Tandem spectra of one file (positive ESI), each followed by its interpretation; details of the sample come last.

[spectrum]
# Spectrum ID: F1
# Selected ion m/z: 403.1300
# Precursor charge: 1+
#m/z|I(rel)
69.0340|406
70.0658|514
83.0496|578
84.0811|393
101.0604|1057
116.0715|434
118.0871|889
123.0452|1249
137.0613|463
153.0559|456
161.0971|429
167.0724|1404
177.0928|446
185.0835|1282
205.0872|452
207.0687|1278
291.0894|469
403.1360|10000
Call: By mass alone: 118.0871 C5H12NO2+, 116.0715 C5H10NO2+, 101.0604 C5H9O2+, 84.0811 C5H10N+, 70.0658 C4H8N+, 69.0340 C4H5O+. Observed at 1.7 min.

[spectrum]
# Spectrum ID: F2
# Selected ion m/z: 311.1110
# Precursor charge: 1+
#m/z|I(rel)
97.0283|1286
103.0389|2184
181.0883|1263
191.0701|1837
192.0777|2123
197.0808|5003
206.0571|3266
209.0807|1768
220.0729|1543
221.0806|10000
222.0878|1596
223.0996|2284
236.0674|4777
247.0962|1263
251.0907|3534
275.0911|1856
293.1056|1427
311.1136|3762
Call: Ion formula C15H19O7+; adduct and structure open. A better scan would help confirm this. Estimated probability 0.92. Observed at 1.7 min.
Assigned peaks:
- m/z 97.0283 C5H5O2+
- m/z 103.0389 C4H7O3+
- m/z 191.0701 C11H11O3+
- m/z 192.0777 C11H12O3+•
- m/z 197.0808 C10H13O4+
- m/z 206.0571 C11H10O4+•
- m/z 209.0807 C11H13O4+
- m/z 220.0729 C12H12O4+•
- m/z 221.0806 C12H13O4+
- m/z 222.0878 C12H14O4+•
- m/z 236.0674 C12H12O5+•
- m/z 247.0962 C14H15O4+
- m/z 251.0907 C13H15O5+
- m/z 275.0911 C15H15O5+
- m/z 311.1136 C15H19O7+ precursor

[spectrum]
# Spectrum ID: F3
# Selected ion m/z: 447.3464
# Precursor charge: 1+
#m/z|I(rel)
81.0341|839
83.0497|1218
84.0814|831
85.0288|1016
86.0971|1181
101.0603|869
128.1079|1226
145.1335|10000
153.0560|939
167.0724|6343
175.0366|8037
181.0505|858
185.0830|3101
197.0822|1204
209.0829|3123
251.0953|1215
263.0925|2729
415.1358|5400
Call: By mass alone: 128.1079 C7H14NO+, 101.0603 C5H9O2+, 86.0971 C5H12N+, 85.0288 C4H5O2+, 84.0814 C5H10N+, 83.0497 C5H7O+, 81.0341 C5H5O+. Observed at 1.7 min.

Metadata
Organism or sample type: Homo sapiens
Mass spectrometer: Q Exactive
Preparation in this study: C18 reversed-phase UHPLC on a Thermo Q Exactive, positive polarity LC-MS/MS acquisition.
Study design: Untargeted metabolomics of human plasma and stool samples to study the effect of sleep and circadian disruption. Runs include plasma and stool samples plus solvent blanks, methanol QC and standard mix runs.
Material: feces
Method: C18 RP-UHPLC, positive mode, Q Exactive
Data set: ONR HumanStudy
Keywords: Sleep
Accession: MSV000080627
